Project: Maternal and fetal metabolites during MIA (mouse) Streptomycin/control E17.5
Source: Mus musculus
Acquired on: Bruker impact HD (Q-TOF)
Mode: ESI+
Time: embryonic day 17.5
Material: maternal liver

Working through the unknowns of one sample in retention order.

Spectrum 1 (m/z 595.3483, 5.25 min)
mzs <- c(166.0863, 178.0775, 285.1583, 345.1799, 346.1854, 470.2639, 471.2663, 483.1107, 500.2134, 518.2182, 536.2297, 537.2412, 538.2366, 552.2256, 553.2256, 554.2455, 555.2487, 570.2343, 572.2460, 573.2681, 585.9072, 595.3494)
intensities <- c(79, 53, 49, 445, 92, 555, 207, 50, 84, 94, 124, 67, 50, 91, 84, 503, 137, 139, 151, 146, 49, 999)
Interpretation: Ion formula probably C33H47N4O6+. A better scan would help confirm this.

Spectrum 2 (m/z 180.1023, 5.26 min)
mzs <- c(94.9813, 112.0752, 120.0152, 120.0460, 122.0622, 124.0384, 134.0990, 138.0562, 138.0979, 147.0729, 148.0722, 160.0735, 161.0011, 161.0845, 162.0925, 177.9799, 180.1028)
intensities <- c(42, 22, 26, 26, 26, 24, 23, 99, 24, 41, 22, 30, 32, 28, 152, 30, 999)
ann <- c(NA, "C6H10NO+", NA, NA, NA, "C6H6NO2+", NA, "C7H8NO2+", NA, NA, NA, NA, NA, NA, "C10H12NO+", NA, "C10H14NO2+ precursor")
Interpretation: Ion C10H14NO2+, likely [M+H]+ of C10H13NO2; structure open. A better scan would help confirm this.

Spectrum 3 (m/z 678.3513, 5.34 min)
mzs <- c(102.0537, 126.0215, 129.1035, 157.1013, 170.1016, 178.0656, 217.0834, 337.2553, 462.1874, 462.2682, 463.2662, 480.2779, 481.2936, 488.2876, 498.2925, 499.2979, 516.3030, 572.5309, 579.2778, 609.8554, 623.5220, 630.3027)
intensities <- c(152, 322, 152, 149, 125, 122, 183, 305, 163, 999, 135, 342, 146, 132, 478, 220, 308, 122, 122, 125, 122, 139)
ann <- c(NA, "C2H8NO3S+", NA, "C12H13+", NA, "C13H8N+", NA, NA, NA, "C22H40NO9+", NA, NA, "C30H41O5+", NA, NA, NA, NA, NA, NA, NA, NA, NA)
Interpretation: Ion formula probably C32H56NO12S+.
Ranked candidates for C32H55NO12S [M+H]+: CC(CCC(=O)NCCS(=O)(=O)O)C1CCC2C3C(O)CC4CC(OC5OC(CO)C(O)C(O)C5O)CCC4(C)C3CC(O)C12C (0.21); none of these (0.79)

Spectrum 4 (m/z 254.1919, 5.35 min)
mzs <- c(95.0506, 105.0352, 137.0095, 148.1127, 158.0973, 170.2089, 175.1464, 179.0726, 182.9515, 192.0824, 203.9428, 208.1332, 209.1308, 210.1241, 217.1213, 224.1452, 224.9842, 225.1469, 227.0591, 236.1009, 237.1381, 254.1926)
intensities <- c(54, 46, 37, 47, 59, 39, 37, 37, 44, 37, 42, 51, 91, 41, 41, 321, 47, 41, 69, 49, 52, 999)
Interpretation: Ion formula probably C18H24N+.

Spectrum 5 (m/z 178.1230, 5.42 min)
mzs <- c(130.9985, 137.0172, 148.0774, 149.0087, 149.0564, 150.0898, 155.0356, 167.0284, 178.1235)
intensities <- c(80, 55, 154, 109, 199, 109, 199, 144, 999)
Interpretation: Ion formula probably C11H16NO+.

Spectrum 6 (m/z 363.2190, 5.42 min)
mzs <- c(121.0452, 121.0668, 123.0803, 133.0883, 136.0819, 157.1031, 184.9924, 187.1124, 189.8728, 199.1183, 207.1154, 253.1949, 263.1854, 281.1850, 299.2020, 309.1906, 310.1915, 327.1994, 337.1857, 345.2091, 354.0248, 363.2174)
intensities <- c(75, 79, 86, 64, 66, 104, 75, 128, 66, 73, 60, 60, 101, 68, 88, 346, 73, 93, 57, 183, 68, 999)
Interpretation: Ion formula probably C21H31O5+.

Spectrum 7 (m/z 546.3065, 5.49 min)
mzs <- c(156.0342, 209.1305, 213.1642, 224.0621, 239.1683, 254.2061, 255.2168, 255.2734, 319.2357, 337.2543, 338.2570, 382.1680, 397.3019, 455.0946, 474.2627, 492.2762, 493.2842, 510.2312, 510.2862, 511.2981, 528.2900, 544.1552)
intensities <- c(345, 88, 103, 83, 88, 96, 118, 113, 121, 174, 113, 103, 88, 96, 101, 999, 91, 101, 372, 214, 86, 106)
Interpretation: Losses from the precursor: 2 H2O to 510.2862, 3 H2O to 492.2762. Formula: undetermined. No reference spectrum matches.

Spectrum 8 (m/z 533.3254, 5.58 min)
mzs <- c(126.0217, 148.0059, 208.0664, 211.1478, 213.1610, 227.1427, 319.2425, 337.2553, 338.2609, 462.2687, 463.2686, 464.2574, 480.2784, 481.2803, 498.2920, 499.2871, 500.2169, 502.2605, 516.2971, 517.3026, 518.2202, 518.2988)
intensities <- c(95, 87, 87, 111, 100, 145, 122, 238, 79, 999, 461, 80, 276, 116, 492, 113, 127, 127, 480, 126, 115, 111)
ann <- c("C2H8NO3S+", "C4H6NO3S+", NA, "C16H19+", "C11H21N2O2+", "C16H19O+", NA, NA, NA, "C26H40NO4S+", NA, NA, "C26H42NO5S+", NA, "C26H44NO6S+", "C25H43N2O6S+", NA, NA, "C26H46NO7S+", NA, NA, NA)
Interpretation: [M+NH4]+ of C26H45NO7S; probably Taurocholic acid, CC(CCC(=O)NCCS(=O)(=O)O)C1CCC2C3C(O)CC4CC(O)CCC4(C)C3CC(O)C12C or a near isomer.
Ranked candidates for C26H45NO7S [M+NH4]+: Taurocholic acid, CC(CCC(=O)NCCS(=O)(=O)O)C1CCC2C3C(O)CC4CC(O)CCC4(C)C3CC(O)C12C (0.37); CC(CCC(=O)NCCS(=O)(=O)O)C1CCC2C3(O)CCC4CC(O)CCC4(C)C3CC(O)C12C (0.09); CC(CCC(=O)NCCS(=O)(=O)O)C1CCC2C3C(O)CC4CC(O)CCC4(C)C3(O)CCC12C (0.05); CC1CC(O)CC2CC(O)C3C(CC(O)C4(C)C(C(C)CCC(=O)NCCS(=O)(=O)O)CCC34)C12 (0.05); CC(CCC(=O)NCCS(=O)(=O)O)C1C(O)CC2C3C(O)CC4CC(O)CCC4(C)C3CCC21C (0.04); none of these (0.40)

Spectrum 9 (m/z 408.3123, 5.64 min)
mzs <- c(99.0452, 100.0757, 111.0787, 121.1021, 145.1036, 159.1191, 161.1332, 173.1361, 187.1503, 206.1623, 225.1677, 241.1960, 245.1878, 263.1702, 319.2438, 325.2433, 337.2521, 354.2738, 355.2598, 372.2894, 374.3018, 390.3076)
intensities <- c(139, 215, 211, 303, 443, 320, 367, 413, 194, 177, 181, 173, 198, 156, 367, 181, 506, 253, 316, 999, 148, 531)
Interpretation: The ion is C24H42NO4+.

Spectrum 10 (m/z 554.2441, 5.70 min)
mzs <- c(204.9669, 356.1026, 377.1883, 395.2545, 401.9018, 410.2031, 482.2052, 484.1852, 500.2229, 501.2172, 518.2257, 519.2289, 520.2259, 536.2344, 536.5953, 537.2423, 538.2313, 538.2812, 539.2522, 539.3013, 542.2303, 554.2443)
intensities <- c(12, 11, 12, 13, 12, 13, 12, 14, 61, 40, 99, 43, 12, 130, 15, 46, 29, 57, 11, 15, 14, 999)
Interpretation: Losses from the precursor: H2O to 536.2344, 2 H2O to 518.2257. Formula: undetermined. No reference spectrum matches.

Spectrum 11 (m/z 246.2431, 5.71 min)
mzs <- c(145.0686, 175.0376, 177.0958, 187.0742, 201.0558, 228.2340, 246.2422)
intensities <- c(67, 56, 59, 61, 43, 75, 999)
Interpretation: Ion C14H32NO2+, likely [M+H]+ of C14H31NO2; structure open.

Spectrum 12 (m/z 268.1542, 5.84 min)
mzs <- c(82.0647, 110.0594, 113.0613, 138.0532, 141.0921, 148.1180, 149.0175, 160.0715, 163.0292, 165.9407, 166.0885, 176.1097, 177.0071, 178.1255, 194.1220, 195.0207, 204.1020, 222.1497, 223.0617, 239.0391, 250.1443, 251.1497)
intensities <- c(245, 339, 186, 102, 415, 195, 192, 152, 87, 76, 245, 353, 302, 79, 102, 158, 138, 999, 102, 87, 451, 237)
ann <- c("C5H8N+", "C6H8NO+", NA, NA, "C8H13O2+", NA, NA, NA, NA, NA, NA, NA, NA, NA, NA, NA, "C12H14NO2+", "C13H20NO2+", NA, NA, "C14H20NO3+", NA)
Interpretation: Ion C14H22NO4+, likely [M+H]+ of C14H21NO4; structure open.

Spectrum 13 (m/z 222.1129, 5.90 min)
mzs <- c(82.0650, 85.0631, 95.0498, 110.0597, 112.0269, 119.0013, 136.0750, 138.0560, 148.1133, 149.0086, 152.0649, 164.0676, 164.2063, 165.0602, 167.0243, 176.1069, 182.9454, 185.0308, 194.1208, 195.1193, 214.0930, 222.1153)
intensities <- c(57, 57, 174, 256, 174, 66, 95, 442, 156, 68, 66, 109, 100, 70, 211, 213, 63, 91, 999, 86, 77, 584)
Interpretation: Losses from the precursor: CH2O2 to 176.1069, C2H2O3 to 148.1133. By mass alone: 148.1133 C10H14N+, 138.0560 C7H8NO2+, 82.0650 C5H8N+. Formula: undetermined. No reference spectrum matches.

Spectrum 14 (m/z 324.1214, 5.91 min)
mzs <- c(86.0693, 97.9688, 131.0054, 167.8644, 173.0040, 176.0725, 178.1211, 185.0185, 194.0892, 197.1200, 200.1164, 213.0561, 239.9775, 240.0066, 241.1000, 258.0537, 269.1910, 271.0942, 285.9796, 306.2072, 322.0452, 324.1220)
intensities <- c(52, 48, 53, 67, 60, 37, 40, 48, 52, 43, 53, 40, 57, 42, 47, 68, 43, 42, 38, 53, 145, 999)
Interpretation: Ion formula probably C17H19NNaO4+. This ion alone may not settle the call.

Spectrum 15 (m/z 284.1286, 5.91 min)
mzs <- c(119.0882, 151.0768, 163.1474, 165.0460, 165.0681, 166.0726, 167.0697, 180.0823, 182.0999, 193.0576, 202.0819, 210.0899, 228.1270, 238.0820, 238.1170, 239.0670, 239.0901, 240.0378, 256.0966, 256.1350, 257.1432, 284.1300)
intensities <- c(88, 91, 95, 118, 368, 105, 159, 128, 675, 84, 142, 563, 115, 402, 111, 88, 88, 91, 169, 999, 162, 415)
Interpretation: Ion C17H18NO3+, likely [M+H]+ of C17H17NO3; structure open.
